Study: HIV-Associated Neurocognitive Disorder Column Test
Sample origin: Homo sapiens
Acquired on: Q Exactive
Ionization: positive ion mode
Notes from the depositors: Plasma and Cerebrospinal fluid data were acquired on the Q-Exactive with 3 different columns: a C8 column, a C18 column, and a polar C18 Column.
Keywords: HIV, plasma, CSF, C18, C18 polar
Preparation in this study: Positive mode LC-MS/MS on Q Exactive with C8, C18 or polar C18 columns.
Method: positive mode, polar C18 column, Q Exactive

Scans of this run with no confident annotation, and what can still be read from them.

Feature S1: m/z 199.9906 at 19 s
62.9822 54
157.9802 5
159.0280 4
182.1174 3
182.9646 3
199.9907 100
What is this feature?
Reads as inorganic or metal-containing ion. (p = 0.80)

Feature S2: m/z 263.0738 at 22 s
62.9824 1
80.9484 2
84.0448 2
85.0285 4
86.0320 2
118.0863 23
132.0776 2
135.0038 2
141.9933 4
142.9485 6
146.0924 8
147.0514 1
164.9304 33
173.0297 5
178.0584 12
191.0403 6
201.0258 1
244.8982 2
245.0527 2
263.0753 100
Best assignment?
Low-mass fragments fit 85.0285 C4H5O2+, 84.0448 C4H6NO+.

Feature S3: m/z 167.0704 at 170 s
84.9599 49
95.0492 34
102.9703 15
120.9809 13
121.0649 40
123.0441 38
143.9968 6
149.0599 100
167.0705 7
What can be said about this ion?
C9H11O3+; most likely C9H10O3 as [M+H]+. No structure assigned. (p = 0.88).
Possible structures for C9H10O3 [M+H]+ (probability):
2-(4-methoxyphenoxy)acetaldehyde, COc1ccc(OCC=O)cc1 (0.42)
none of these (0.58)
Peaks:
95.0492: C6H7O+ (C3H4O2 lost)
121.0649: C8H9O+ (CH2O2 lost)
123.0441: C7H7O2+ (C2H4O lost)
149.0599: C9H9O2+ (H2O lost)
167.0705: C9H11O3+ precursor
